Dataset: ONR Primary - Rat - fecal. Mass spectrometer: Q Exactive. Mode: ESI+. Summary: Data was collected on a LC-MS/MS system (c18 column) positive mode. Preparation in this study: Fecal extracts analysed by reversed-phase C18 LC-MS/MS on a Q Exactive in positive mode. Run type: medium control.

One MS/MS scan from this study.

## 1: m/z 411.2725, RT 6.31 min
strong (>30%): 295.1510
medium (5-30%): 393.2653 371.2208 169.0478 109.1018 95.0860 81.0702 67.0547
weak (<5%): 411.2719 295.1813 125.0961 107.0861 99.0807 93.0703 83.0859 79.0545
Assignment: Small ions: 81.0702 C6H9+, 67.0547 C5H7+.
